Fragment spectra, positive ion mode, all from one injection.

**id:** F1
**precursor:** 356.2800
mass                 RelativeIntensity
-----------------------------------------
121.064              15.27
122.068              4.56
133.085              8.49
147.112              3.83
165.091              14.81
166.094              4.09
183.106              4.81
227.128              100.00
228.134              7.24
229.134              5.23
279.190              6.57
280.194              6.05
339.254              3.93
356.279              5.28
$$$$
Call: [M+NH4]+ of C20H34O4; best candidate, uncertain: CC(C)(C)CC(C)(C)c1ccc(OCCOCCOCCO)cc1. Retention 339 s.
Fragment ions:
- 121.064 C8H9O+
- 165.091 C10H13O2+
- 227.128 C12H19O4+
- 356.279 C20H38NO4+ (precursor)
Candidates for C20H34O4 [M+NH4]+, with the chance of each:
- CC(C)(C)CC(C)(C)c1ccc(OCCOCCOCCO)cc1 62%
- CCCCCC(C)(C)c1ccc(OCCOCCOCCO)cc1 6%
- none of these 32%

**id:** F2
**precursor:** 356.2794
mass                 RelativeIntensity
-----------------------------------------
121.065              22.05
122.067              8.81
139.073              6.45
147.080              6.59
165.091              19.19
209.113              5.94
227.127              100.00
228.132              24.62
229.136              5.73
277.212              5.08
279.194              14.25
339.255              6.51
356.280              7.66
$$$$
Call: [M+NH4]+ of C20H34O4; best candidate, uncertain: CC(C)(C)CC(C)(C)c1ccc(OCCOCCOCCO)cc1. Retention 340 s.
Fragment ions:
- 121.065 C8H9O+
- 147.080 C10H11O+
- 165.091 C10H13O2+
- 227.127 C12H19O4+
- 279.194 C17H27O3+
- 356.280 C20H38NO4+ (precursor)
Candidates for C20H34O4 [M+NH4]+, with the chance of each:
- CC(C)(C)CC(C)(C)c1ccc(OCCOCCOCCO)cc1 61%
- CCCCCC(C)(C)c1ccc(OCCOCCOCCO)cc1 6%
- none of these 33%

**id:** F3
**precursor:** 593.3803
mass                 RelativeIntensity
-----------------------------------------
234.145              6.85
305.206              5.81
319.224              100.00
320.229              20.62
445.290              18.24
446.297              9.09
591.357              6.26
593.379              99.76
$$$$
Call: Ion C35H54NaO6+, likely [M+Na]+ of C35H54O6; structure open. Another ion of the same compound would help confirm this. Retention 388 s.
Fragment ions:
- 319.224 C18H32NaO3+
- 445.290 C25H42NaO5+
- 593.379 C35H54NaO6+ (precursor)

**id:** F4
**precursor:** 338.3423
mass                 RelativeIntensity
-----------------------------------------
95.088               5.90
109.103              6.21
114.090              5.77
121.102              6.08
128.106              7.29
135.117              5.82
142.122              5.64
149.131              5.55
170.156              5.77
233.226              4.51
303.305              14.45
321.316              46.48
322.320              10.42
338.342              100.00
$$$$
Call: A weak lead: FA 22:1 amide, C22H43NO, [M+H]+. Retention 603 s.
Fragment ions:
- 114.090 C6H12NO+
- 121.102 C9H13+
- 128.106 C7H14NO+
- 135.117 C10H15+
- 142.122 C8H16NO+
- 303.305 C22H39+
- 321.316 C22H41O+
- 338.342 C22H44NO+ (precursor)

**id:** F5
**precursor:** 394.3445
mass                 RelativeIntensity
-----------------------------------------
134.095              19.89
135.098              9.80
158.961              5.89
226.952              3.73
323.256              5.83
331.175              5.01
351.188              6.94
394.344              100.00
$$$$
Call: The ion is C28H44N+. This scan alone may not settle the call. Retention 658 s.

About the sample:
Source: Cyanobacteria
MS platform: maXis
Study: Cyanobacteria Plate 32 33 34
Keywords: cyanobacterial extracts
